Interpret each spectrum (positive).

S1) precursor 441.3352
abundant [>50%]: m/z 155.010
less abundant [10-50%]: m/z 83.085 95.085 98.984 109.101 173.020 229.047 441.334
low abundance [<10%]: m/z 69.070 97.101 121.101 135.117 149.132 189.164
Best ion formula, uncertain: C29H45O3+. A better scan would help confirm this. Some main peaks are unassigned, so the spectrum may be mixed. tR 6.0 min.

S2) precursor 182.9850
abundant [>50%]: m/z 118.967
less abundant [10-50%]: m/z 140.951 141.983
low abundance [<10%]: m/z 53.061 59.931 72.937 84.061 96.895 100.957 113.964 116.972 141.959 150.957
Likely inorganic or metal-containing ion. tR 6.0 min.

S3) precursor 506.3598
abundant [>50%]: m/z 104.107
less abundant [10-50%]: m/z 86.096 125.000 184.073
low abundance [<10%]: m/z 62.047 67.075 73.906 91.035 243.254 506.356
Assigned ions: 184.073 C5H15NO4P+, 104.107 C5H14NO+, 86.096 C5H12N+. Likely the lipid LPC O-18:2 (C26H52NO6P, [M+H]+). tR 6.2 min.

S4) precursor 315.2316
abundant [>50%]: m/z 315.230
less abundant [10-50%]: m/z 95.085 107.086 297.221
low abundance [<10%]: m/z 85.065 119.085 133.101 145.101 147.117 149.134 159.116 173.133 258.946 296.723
Likely formula C21H30O2 ([M+H]+, ion C21H31O2+). tR 5.9 min.
Structure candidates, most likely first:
  16-Dehydropregnenolone, CC(=O)C1=CCC2C3CC=C4CC(O)CCC4(C)C3CCC12C as [M+H]+: 22%
  21-Hydroxypregnenolone, CC12CCC(O)CC1=CCC1C2CCC2(C)C(C(=O)CO)CCC12 as [M+H-H2O]+: 12%
  5beta-pregn-11-ene-3,20-dione, CC(=O)C1CCC2C3CCC4CC(=O)CCC4(C)C3C=CC12C as [M+H]+: 10%
  CC(=O)C1CCC2C3CCC4=CC(O)C=CC4(C)C3CCC12C as [M+H]+: 4%
  none of these: 52%

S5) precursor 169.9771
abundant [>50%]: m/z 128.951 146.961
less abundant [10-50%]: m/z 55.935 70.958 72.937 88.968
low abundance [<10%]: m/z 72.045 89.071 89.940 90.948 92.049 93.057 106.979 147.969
Likely inorganic or metal-containing ion. tR 6.1 min.

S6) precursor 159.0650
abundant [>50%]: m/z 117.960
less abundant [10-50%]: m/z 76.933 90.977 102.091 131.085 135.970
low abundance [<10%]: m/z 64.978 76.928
Likely inorganic or metal-containing ion. tR 6.1 min.

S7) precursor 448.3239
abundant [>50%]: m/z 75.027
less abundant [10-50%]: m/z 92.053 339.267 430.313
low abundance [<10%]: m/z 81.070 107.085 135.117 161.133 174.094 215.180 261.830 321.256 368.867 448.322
Main product ions: 430.313 C27H44NOS+, 215.180 C16H23+, 92.053 C3H10NS+, 75.027 C3H7S+. Best ion formula, uncertain: C27H46NO2S+. tR 5.9 min.
Structure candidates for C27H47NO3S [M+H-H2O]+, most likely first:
  CSCCNC(=O)CCC(C)C1CCC2C3C(O)CC4CC(O)CCC4(C)C3CCC12C: 41%
  CSCCNC(=O)CCC(C)C1CCC2C3CCC4CC(O)CCC4(C)C3CC(O)C12C: 5%
  none of these: 54%

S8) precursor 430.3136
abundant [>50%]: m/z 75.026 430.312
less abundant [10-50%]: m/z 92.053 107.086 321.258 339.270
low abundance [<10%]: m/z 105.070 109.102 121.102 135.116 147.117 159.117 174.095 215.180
Assigned ions: 92.053 C3H10NS+, 75.026 C3H7S+. Likely formula C27H47NO3S ([M+H-2H2O]+, ion C27H44NOS+). tR 5.9 min.
Structure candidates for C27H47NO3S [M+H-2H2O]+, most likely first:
  CSCCNC(=O)CCC(C)C1CCC2C3C(O)CC4CC(O)CCC4(C)C3CCC12C: 24%
  CSCCNC(=O)CCC(C)C1CCC2C3CC(O)C4CC(O)CCC4(C)C3CCC12C (in silico): 11%
  CSCCNC(=O)CCC(C)C1CCC2C3CCC4CC(O)CCC4(C)C3CC(O)C12C: 4%
  none of these: 61%

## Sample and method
Organism or sample type: Rattus
MS platform: Q Exactive
Study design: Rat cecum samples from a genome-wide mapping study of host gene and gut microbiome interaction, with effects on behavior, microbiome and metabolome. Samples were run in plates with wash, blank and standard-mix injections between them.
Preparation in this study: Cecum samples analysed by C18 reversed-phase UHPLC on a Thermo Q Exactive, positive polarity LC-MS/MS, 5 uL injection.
Material: cecum
Method: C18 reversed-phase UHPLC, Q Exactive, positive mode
Dataset: SEED - Rat Cecum
